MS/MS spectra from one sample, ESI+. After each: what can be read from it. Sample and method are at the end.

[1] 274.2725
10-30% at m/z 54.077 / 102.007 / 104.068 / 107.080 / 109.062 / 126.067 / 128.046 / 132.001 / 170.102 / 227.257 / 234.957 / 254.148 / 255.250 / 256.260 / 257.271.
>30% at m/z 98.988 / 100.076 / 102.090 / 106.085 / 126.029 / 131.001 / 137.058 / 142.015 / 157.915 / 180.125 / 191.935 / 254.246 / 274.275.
Best ion formula, uncertain: C16H36NO2+. Some main peaks are unassigned, so the spectrum may be mixed. Retention time: 336 s.

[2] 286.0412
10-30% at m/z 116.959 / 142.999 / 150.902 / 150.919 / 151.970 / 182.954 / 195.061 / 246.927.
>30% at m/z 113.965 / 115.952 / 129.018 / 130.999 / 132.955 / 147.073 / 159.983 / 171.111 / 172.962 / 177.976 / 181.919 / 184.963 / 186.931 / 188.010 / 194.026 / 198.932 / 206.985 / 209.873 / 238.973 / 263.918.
Likely inorganic or metal-containing ion. Retention time: 821 s.

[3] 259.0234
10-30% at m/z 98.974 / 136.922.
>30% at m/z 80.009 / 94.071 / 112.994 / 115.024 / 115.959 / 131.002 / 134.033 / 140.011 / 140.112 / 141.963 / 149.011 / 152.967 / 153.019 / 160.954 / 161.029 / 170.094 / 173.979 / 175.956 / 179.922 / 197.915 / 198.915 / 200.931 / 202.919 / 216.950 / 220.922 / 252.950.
Likely inorganic or metal-containing ion. Retention time: 822 s.

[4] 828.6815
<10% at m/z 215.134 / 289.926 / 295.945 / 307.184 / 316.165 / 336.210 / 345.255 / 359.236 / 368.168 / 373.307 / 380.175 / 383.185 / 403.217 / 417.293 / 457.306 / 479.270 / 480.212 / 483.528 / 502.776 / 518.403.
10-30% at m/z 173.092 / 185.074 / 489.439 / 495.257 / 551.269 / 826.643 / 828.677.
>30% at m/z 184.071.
Best ion formula, uncertain: C48H95NO7P+. Retention time: 528 s.

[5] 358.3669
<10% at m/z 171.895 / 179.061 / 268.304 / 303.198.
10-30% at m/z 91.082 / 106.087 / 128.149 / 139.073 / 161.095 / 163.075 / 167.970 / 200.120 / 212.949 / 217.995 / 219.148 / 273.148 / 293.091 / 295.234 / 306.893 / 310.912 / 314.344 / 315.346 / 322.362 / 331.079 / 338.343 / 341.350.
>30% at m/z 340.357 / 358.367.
Best ion formula, uncertain: C22H48NO2+. Retention time: 415 s.

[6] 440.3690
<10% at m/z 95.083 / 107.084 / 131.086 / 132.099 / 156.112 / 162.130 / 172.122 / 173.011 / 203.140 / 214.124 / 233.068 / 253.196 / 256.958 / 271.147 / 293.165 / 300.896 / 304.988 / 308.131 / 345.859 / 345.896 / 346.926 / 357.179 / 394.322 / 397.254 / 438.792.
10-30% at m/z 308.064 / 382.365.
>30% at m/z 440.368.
Best ion formula, uncertain: C24H51NNaO4+. This ion alone may not settle the call. Retention time: 393 s.

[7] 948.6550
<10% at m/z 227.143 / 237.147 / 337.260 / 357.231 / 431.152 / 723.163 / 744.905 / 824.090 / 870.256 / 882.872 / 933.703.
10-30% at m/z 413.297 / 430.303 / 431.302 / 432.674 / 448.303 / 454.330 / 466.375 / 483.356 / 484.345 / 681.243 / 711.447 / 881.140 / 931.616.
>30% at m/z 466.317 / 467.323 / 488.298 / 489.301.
Tentatively glycocholic acid, CC(CCC(=O)NCC(=O)O)C1CCC2C3C(O)CC4CC(O)CCC4(C)C3CC(O)C12C or a related isomer (C26H43NO6, [2M+NH4]+). This ion alone may not settle the call. Retention time: 310 s.
Peak formulas, by exact mass: m/z 227.143 C16H19O+; m/z 413.297 C29H37N2+; m/z 466.317 C26H44NO6+; m/z 711.447 C37H63N2O11+

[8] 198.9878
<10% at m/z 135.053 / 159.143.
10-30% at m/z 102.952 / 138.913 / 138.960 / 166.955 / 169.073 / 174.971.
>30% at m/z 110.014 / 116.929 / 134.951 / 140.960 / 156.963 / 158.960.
Likely inorganic or metal-containing ion. Retention time: 79 s.

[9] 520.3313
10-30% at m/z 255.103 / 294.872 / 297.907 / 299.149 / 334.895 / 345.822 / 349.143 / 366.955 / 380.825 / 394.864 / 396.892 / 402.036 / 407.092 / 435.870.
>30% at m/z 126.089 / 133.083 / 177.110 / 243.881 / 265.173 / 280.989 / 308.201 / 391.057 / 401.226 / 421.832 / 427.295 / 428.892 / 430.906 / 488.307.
Best ion formula, uncertain: C22H50NO12+. Some main peaks are unassigned, so the spectrum may be mixed. Retention time: 227 s.

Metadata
Mass spectrometer: maXis
Study design: Samples are filtrations and scrapes of organisms colonizing an autonomous reef monitoring structure (ARMS) plate from an Indonesian coral reef.
Setting: coral reef ARMS plate
Material: scrape of organisms from ARMS plate
Study: Indonesian Coral Reef ARMS
Repository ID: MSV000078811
